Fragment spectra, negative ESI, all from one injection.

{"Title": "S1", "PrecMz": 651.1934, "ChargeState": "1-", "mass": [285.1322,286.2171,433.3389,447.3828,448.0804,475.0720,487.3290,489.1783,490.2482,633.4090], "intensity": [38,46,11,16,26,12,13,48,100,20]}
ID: Tentative composition C30H35O16-. A better scan would help confirm this. Much of the strong signal is not assigned to this ion. Elutes at 2317 s. CE 35.

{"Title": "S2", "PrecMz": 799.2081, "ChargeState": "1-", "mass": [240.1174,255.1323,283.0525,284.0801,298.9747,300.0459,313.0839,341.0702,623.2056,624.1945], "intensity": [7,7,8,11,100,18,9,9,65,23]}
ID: Tentative composition C38H39O19-. A better scan would help confirm this. Elutes at 2349 s. CE 35.

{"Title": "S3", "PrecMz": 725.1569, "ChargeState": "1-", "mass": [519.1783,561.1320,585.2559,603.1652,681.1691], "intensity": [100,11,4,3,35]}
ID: Tentative composition C31H33O20-. A better scan would help confirm this. Much of the strong signal is not assigned to this ion. Elutes at 2316 s. CE 35.

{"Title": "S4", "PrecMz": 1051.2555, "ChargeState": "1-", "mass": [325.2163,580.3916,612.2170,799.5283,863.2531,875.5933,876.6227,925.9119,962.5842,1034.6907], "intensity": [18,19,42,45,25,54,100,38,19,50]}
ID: Tentative composition C46H51O28-. A better scan would help confirm this. Much of the strong signal is not assigned to this ion. Elutes at 2320 s. CE 35.

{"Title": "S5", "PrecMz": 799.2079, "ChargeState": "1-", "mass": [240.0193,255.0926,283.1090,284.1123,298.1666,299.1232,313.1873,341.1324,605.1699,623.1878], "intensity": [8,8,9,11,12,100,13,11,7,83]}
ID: Tentative composition C38H39O19-. A better scan would help confirm this. Elutes at 2344 s. CE 35.

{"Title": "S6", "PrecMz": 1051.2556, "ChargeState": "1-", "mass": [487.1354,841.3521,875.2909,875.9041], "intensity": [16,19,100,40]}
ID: Tentative composition C46H51O28-. A better scan would help confirm this. Elutes at 2323 s. CE 35.

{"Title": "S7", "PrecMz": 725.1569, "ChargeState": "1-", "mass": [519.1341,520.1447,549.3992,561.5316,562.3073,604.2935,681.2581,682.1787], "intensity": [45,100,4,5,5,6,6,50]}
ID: Tentative composition C31H33O20-. (p = 0.68). Elutes at 2317 s. CE 35.
Assigned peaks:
520.1447 C21H28O15-•
519.1341 C21H27O15-

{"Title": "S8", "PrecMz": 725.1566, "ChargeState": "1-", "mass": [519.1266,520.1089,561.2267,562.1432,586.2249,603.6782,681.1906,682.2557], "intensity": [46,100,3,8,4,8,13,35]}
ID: Tentative composition C31H33O20-. A better scan would help confirm this. (p = 0.73). Elutes at 2319 s. CE 35.
Assigned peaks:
520.1089 C20H24O16-•

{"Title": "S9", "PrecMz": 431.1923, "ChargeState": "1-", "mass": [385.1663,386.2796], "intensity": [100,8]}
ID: Tentative composition C20H31O10-. A better scan would help confirm this. Much of the strong signal is not assigned to this ion. Elutes at 2378 s. CE 35.

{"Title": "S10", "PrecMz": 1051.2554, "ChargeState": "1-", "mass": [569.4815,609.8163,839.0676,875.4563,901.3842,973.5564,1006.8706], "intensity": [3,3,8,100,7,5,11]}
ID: Tentative composition C46H51O28-. A better scan would help confirm this. Much of the strong signal is not assigned to this ion. Elutes at 2317 s. CE 35.

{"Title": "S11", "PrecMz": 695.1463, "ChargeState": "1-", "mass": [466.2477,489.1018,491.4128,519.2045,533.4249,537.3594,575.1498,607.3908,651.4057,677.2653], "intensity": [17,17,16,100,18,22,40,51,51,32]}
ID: Tentative composition C30H31O19-. A better scan would help confirm this. Much of the strong signal is not assigned to this ion. Elutes at 2371 s. CE 35.

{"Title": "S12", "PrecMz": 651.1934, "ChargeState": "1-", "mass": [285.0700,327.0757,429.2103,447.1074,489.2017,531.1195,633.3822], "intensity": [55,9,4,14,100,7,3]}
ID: Tentative composition C30H35O16-. A better scan would help confirm this. Elutes at 2316 s. CE 35.

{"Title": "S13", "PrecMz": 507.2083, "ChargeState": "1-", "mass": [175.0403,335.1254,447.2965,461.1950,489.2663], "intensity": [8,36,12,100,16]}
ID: Tentative composition C22H35O13-. This ion alone may not settle the call. Much of the strong signal is not assigned to this ion. Elutes at 2374 s. CE 35.

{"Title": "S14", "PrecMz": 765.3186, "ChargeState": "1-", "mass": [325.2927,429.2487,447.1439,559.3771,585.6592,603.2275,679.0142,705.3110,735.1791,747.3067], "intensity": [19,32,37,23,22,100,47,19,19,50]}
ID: Tentative composition C34H53O19-. A better scan would help confirm this. Elutes at 2309 s. CE 35.

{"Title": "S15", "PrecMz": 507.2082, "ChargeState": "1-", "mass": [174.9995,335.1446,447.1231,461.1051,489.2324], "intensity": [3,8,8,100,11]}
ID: Tentative composition C22H35O13-. This ion alone may not settle the call. Much of the strong signal is not assigned to this ion. Elutes at 2377 s. CE 35.

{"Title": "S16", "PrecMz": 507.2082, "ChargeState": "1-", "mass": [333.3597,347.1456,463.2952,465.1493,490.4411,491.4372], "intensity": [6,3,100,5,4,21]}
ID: Tentative composition C22H35O13-. A better scan would help confirm this. Much of the strong signal is not assigned to this ion. Elutes at 2354 s. CE 35.

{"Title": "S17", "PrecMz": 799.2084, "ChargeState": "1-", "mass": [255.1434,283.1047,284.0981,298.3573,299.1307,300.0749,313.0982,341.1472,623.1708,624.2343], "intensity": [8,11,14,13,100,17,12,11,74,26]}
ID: Tentative composition C38H39O19-. A better scan would help confirm this. Elutes at 2341 s. CE 35.

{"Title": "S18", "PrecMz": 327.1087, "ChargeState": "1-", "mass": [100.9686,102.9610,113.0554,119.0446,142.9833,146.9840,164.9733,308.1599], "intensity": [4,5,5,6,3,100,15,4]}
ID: Tentative composition C15H19O8-. A better scan would help confirm this. Much of the strong signal is not assigned to this ion. Elutes at 2362 s. CE 35.

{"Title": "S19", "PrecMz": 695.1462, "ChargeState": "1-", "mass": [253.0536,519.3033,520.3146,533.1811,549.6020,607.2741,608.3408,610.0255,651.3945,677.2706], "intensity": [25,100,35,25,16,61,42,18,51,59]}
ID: Tentative composition C30H31O19-. Much of the strong signal is not assigned to this ion. Elutes at 2369 s. CE 35.

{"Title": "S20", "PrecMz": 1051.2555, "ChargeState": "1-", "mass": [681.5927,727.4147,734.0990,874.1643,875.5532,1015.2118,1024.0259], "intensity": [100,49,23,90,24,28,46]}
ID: Tentative composition C46H51O28-. A better scan would help confirm this. Much of the strong signal is not assigned to this ion. Elutes at 2320 s. CE 35.

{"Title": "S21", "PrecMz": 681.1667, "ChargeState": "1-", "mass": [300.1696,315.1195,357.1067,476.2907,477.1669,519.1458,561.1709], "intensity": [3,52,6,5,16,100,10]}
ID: Tentative composition C30H33O18-. A better scan would help confirm this. Elutes at 2331 s. CE 35.

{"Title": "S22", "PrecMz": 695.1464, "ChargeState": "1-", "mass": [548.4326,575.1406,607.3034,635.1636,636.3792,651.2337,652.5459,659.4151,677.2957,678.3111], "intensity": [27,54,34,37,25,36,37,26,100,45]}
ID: Tentative composition C30H31O19-. Much of the strong signal is not assigned to this ion. Elutes at 2374 s. CE 35.

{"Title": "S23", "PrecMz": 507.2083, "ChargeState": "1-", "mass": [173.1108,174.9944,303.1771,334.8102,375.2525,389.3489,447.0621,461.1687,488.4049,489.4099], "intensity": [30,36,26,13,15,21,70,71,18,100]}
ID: Tentative composition C22H35O13-. A better scan would help confirm this. Much of the strong signal is not assigned to this ion. Elutes at 2349 s. CE 35.

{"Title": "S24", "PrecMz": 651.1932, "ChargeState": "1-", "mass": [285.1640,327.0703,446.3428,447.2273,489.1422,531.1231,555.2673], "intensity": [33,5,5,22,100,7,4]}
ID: Tentative composition C30H35O16-. (p = 0.80). Elutes at 2320 s. CE 35.
Assigned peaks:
489.1422 C24H25O11-
285.1640 C22H21-

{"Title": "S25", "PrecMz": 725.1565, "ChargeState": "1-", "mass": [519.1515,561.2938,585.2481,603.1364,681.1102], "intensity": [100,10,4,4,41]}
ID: Tentative composition C31H33O20-. A better scan would help confirm this. (p = 0.73). Elutes at 2314 s. CE 35.
Assigned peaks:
519.1515 C25H27O12-

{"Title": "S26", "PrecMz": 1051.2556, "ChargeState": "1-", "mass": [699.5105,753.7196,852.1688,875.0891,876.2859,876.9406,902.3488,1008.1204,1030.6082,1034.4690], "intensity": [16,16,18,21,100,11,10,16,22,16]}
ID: Tentative composition C46H51O28-. A better scan would help confirm this. Elutes at 2323 s. CE 35.

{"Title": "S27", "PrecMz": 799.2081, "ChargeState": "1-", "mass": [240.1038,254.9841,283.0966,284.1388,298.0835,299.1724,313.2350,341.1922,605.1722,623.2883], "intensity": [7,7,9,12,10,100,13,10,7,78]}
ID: Tentative composition C38H39O19-. A better scan would help confirm this. Elutes at 2348 s. CE 35.

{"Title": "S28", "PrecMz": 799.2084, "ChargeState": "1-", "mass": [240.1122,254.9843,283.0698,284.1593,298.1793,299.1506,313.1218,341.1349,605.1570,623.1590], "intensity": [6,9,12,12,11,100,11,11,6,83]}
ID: [M-H]- of C38H40O19; a weak lead is isoscoparin 2''-[6-(E)-feruloylglucoside], COc1cc(C=CC(=O)OCC2OC(OC3C(c4c(O)cc5oc(-c6ccc(O)c(OC)c6)cc(=O)c5c4O)OC(CO)C(O)C3O)C(O)C(O)C2O)ccc1O or something close to it. Likely class: Flavonoids. (p = 0.57). Elutes at 2340 s. CE 35.
Assigned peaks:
341.1349 C27H17-
299.1506 C15H23O6-
298.1793 C16H26O5-•
254.9843 C2H7O14-
Candidates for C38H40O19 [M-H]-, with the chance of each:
isoscoparin 2''-[6-(E)-feruloylglucoside], COc1cc(C=CC(=O)OCC2OC(OC3C(c4c(O)cc5oc(-c6ccc(O)c(OC)c6)cc(=O)c5c4O)OC(CO)C(O)C3O)C(O)C(O)C2O)ccc1O, p=13%
COc1cc(C=CC(=O)OCC2OC(Oc3c(-c4ccc(O)c(OC)c4)oc4cc(O)cc(O)c4c3=O)C(OC3OC(C)C(O)C(O)C3O)C(O)C2O)ccc1O, p=10%
CCC1OC(Oc2c(-c3ccc(O)c(O)c3)oc3cc(O)cc(O)c3c2=O)C(OC2OC(COC(=O)C=Cc3ccc(O)c(OC)c3)C(O)C(O)C2O)C(O)C1O, p=9%
COc1cc(C=CC(=O)OCC2OC(OC3C(Oc4c(-c5ccc(O)c(O)c5)oc5cc(C)cc(O)c5c4=O)OC(CO)C(O)C3O)C(O)C(O)C2O)ccc1O, p=6%
Isorhamnetin 3-(3'''-ferulylrobinobioside), COc1cc(C=CC(=O)OC2C(O)C(C)OC(OCC3OC(Oc4c(-c5ccc(O)c(OC)c5)oc5cc(O)cc(O)c5c4=O)C(O)C(O)C3O)C2O)ccc1O, p=4%
none of these, p=58%

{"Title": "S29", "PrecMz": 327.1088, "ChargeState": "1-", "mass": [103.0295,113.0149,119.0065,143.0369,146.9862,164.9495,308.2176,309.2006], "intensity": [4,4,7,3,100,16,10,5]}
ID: Tentative composition C15H19O8-. A better scan would help confirm this. Much of the strong signal is not assigned to this ion. Elutes at 2353 s. CE 35.

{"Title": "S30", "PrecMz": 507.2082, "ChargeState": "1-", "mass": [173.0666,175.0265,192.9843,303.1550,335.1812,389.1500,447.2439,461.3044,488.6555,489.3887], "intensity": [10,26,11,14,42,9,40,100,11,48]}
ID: Tentative composition C22H35O13-. A better scan would help confirm this. Much of the strong signal is not assigned to this ion. Elutes at 2353 s. CE 35.

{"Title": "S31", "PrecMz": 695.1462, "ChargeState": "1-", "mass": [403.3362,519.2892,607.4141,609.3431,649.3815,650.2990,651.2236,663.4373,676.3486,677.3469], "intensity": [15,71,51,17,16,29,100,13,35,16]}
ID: Tentative composition C30H31O19-. Much of the strong signal is not assigned to this ion. Elutes at 2368 s. CE 35.

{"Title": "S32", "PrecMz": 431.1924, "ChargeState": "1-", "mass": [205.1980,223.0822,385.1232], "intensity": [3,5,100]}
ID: Tentative composition C20H31O10-. A better scan would help confirm this. Much of the strong signal is not assigned to this ion. Elutes at 2374 s. CE 35.

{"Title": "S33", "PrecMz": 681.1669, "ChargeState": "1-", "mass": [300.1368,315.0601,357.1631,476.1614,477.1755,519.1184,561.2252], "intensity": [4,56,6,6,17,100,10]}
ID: Tentative composition C30H33O18-. Elutes at 2326 s. CE 35.

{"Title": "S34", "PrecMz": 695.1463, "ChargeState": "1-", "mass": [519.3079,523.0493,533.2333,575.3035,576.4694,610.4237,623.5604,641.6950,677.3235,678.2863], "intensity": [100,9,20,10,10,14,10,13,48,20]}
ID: Tentative composition C30H31O19-. A better scan would help confirm this. Much of the strong signal is not assigned to this ion. Elutes at 2371 s. CE 35.

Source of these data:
Listed for the study as a whole: Petroselinum crispum, blank sample
Acquired on: LTQ-FT (Thermo Fisher Scientific)
Run details: tissue: shoot; organism: Petroselinum crispum; treatment: greenhouse grown, 15N labeled; cultivar: Paramount
Study: LC-MS analysis of parsley
Repository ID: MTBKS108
